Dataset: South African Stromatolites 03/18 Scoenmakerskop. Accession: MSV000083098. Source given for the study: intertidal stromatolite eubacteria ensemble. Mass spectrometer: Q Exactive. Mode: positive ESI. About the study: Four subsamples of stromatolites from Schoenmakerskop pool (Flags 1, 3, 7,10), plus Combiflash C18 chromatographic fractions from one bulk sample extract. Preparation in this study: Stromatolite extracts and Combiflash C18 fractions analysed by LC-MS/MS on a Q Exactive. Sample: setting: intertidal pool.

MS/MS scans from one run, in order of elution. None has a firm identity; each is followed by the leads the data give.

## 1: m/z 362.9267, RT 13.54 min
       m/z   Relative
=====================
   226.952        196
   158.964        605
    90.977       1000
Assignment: Reads as inorganic or metal-containing ion.

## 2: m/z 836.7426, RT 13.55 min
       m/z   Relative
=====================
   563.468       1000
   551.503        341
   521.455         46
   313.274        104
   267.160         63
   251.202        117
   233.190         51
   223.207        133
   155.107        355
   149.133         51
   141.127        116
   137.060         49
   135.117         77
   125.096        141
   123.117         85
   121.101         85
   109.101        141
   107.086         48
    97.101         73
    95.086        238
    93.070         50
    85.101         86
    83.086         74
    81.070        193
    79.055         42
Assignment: Low-mass fragments fit 155.107 C9H15O2+, 149.133 C11H17+, 141.127 C9H17O+, 135.117 C10H15+, 125.096 C8H13O+, 123.117 C9H15+, 121.101 C9H13+, 109.101 C8H13+, 97.101 C7H13+, 95.086 C7H11+, 93.070 C7H9+, 85.101 C6H13+, 83.086 C6H11+, 81.070 C6H9+. No confident formula. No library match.

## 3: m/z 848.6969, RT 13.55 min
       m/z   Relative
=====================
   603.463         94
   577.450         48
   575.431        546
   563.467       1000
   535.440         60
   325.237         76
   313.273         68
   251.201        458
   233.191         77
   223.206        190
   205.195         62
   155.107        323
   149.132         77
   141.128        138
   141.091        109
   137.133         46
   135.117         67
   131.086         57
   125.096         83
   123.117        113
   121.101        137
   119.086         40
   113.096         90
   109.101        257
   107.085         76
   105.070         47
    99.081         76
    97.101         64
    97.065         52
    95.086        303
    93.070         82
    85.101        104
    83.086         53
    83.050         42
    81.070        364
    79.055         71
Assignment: Tentative composition C51H94NO8+.
Peak formulas, by exact mass: 603.463 C37H63O6+; 575.431 C35H59O6+; 563.467 C35H63O5+; 325.237 C19H33O4+; 313.273 C19H37O3+; 251.201 C16H27O2+; 233.191 C16H25O+; 223.206 C15H27O+; 205.195 C15H25+; 155.107 C9H15O2+; 149.132 C11H17+; 141.128 C9H17O+; 141.091 C8H13O2+; 137.133 C10H17+; 135.117 C10H15+; 131.086 C10H11+; 125.096 C8H13O+; 123.117 C9H15+; 121.101 C9H13+; 119.086 C9H11+; 113.096 C7H13O+; 109.101 C8H13+; 107.085 C8H11+; 105.070 C8H9+; 99.081 C6H11O+; 97.101 C7H13+; 97.065 C6H9O+; 95.086 C7H11+; 93.070 C7H9+; 85.101 C6H13+; 83.086 C6H11+; 83.050 C5H7O+; 81.070 C6H9+; 79.055 C6H7+

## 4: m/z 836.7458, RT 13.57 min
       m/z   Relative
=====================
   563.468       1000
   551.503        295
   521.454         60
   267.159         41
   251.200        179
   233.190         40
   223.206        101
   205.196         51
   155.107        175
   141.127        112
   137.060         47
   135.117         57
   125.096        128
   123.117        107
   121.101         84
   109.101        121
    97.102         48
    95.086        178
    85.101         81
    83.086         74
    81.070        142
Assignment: Low-mass fragments fit 155.107 C9H15O2+, 141.127 C9H17O+, 135.117 C10H15+, 125.096 C8H13O+, 123.117 C9H15+, 121.101 C9H13+, 109.101 C8H13+, 95.086 C7H11+, 85.101 C6H13+, 83.086 C6H11+, 81.070 C6H9+. No confident formula. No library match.

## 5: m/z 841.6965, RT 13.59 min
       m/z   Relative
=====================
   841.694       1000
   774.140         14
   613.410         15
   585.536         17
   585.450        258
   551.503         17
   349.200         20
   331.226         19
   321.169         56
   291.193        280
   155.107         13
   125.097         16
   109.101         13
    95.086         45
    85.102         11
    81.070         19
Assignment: Low-mass fragments fit 125.097 C8H13O+, 95.086 C7H11+, 81.070 C6H9+. No confident formula. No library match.

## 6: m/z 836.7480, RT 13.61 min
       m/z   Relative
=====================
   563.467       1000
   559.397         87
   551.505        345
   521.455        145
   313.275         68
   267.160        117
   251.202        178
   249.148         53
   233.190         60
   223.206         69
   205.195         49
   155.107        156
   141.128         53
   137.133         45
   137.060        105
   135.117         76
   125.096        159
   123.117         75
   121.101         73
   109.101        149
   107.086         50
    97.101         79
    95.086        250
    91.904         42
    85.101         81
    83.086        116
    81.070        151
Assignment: Low-mass fragments fit 155.107 C9H15O2+, 141.128 C9H17O+, 135.117 C10H15+, 123.117 C9H15+, 121.101 C9H13+, 109.101 C8H13+, 107.086 C8H11+, 97.101 C7H13+, 95.086 C7H11+, 85.101 C6H13+, 83.086 C6H11+, 81.070 C6H9+. No confident formula. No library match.

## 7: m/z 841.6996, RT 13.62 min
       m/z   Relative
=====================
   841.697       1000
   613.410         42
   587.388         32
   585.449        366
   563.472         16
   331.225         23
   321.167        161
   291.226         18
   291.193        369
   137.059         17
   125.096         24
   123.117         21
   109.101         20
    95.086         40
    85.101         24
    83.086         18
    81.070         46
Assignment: Low-mass fragments fit 123.117 C9H15+, 109.101 C8H13+, 95.086 C7H11+, 85.101 C6H13+, 81.070 C6H9+. No confident formula. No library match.

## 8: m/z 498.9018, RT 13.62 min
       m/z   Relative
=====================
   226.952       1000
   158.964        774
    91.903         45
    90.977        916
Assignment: Likely salt cluster ion: C7H3O10F6Na6+.

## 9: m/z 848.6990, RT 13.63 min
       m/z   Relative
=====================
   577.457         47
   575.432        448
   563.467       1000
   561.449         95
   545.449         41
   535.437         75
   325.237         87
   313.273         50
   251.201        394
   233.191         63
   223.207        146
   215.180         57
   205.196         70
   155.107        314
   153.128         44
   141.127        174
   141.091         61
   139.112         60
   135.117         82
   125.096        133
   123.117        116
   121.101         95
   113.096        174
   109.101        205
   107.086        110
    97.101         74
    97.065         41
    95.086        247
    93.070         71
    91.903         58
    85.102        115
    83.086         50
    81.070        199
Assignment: Tentative composition C51H94NO8+.
Peak formulas, by exact mass: 575.432 C35H59O6+; 563.467 C35H63O5+; 535.437 C33H59O5+; 325.237 C19H33O4+; 313.273 C19H37O3+; 251.201 C16H27O2+; 233.191 C16H25O+; 223.207 C15H27O+; 215.180 C16H23+; 205.196 C15H25+; 155.107 C9H15O2+; 153.128 C10H17O+; 141.127 C9H17O+; 141.091 C8H13O2+; 139.112 C9H15O+; 135.117 C10H15+; 125.096 C8H13O+; 123.117 C9H15+; 121.101 C9H13+; 113.096 C7H13O+; 109.101 C8H13+; 107.086 C8H11+; 97.101 C7H13+; 97.065 C6H9O+; 95.086 C7H11+; 93.070 C7H9+; 85.102 C6H13+; 83.086 C6H11+; 81.070 C6H9+

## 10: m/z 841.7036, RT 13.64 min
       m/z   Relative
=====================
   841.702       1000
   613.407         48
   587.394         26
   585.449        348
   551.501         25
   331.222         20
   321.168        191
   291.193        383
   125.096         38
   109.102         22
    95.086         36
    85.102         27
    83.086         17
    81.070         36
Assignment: Low-mass fragments fit 125.096 C8H13O+, 109.102 C8H13+, 95.086 C7H11+, 85.102 C6H13+, 81.070 C6H9+. No confident formula. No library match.

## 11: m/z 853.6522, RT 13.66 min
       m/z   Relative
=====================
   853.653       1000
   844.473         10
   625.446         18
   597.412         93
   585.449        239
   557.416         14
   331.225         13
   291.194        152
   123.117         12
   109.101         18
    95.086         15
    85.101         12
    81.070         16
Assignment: Tentative composition C51H90NaO8+.
Peak formulas, by exact mass: 853.653 C51H90NaO8+ (precursor); 625.446 C37H62NaO6+; 597.412 C35H58NaO6+; 585.449 C35H62NaO5+; 557.416 C33H58NaO5+; 331.225 C19H32NaO3+; 291.194 C16H28NaO3+; 123.117 C9H15+; 109.101 C8H13+; 95.086 C7H11+; 85.101 C6H13+; 81.070 C6H9+

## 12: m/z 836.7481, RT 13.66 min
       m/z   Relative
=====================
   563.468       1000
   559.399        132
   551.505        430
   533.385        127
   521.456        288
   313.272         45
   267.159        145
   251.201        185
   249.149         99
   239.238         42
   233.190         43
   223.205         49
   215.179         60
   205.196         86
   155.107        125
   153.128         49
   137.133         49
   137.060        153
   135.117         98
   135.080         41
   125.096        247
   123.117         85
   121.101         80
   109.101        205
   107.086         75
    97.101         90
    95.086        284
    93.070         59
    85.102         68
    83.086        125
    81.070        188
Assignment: Low-mass fragments fit 155.107 C9H15O2+, 135.117 C10H15+, 125.096 C8H13O+, 123.117 C9H15+, 121.101 C9H13+, 109.101 C8H13+, 107.086 C8H11+, 97.101 C7H13+, 95.086 C7H11+, 93.070 C7H9+, 85.102 C6H13+, 83.086 C6H11+, 81.070 C6H9+. No confident formula. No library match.

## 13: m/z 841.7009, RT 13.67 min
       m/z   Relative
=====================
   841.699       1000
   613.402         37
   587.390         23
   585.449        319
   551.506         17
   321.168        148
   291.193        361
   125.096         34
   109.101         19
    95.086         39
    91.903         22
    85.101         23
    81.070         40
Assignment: Low-mass fragments fit 125.096 C8H13O+, 109.101 C8H13+, 95.086 C7H11+, 85.101 C6H13+, 81.070 C6H9+. No confident formula. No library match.

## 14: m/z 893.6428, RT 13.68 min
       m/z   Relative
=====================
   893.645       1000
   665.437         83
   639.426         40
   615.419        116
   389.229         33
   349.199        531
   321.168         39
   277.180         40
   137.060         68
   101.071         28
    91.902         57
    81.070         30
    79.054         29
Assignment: Low-mass fragments fit 101.071 C4H9N2O+, 81.070 C6H9+, 79.054 C6H7+. No confident formula. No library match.

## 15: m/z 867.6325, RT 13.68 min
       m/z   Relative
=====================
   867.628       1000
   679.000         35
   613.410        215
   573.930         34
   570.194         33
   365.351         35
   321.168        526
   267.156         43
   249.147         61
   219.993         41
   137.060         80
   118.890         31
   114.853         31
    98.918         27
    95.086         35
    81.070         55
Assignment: Low-mass fragments fit 95.086 C7H11+, 81.070 C6H9+. No confident formula. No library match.

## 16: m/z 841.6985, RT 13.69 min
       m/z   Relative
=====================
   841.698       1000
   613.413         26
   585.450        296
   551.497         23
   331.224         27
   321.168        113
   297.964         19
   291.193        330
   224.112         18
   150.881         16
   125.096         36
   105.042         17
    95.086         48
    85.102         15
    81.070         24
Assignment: Low-mass fragments fit 125.096 C8H13O+, 95.086 C7H11+, 81.070 C6H9+. No confident formula. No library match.
